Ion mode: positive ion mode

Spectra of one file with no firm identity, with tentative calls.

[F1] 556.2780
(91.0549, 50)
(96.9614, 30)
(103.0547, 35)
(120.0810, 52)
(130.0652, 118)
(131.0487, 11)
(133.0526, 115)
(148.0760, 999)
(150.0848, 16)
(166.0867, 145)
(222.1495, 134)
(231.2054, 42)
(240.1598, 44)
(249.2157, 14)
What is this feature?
[M+H]+ of C28H37N5O7; a weak lead is Leu-enkephalin, CC(C)CC(NC(=O)C(Cc1ccccc1)NC(=O)CNC(=O)CNC(=O)C(N)Cc1ccc(O)cc1)C(=O)O or something close to it.
Ranked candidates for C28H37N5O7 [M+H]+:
- 0.39 Leu-enkephalin, CC(C)CC(NC(=O)C(Cc1ccccc1)NC(=O)CNC(=O)CNC(=O)C(N)Cc1ccc(O)cc1)C(=O)O
- 0.61 something else
Fragment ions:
- 91.0549 = C7H7+
- 120.0810 = C8H10N+
- 130.0652 = C9H8N+
- 133.0526 = C8H7NO+•
- 148.0760 = C9H10NO+
- 166.0867 = C9H12NO2+
- 222.1495 = C13H20NO2+
- 240.1598 = C13H22NO3+

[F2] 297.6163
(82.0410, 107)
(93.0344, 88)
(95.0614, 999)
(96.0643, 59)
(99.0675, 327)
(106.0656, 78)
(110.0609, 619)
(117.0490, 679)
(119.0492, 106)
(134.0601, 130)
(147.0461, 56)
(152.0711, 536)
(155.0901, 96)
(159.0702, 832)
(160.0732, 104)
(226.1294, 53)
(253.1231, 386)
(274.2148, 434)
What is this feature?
Fragments with one fitting formula: 95.0614 C5H7N2+, 93.0344 C6H5O+.

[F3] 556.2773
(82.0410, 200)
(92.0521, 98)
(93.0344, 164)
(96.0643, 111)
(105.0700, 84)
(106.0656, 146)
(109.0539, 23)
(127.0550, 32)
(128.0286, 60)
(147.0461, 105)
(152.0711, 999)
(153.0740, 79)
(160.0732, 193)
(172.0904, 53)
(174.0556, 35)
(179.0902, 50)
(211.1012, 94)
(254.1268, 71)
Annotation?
Fragments with one fitting formula: 106.0656 C7H8N+, 105.0700 C8H9+, 93.0344 C6H5O+.

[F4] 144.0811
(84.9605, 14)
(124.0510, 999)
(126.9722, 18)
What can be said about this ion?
Best ion formula, uncertain: C10H10N+. Some main peaks are unassigned, so the spectrum may be mixed.

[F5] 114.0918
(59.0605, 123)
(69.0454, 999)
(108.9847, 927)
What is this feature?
Composition C6H12NO+; not identified further. Some main peaks are unassigned, so the spectrum may be mixed.

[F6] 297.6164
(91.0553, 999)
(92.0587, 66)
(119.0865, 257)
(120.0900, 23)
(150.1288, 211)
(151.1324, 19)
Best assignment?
Fragments with one fitting formula: 91.0553 C7H7+.

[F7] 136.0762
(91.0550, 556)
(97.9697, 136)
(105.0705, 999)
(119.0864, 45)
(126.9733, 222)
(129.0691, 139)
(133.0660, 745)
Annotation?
Composition C8H10NO+; not identified further.

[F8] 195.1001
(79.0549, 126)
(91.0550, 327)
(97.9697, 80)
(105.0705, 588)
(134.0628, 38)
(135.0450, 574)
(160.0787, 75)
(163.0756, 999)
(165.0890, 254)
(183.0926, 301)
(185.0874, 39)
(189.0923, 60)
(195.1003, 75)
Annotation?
Precursor loses CH2O to 165.0890.
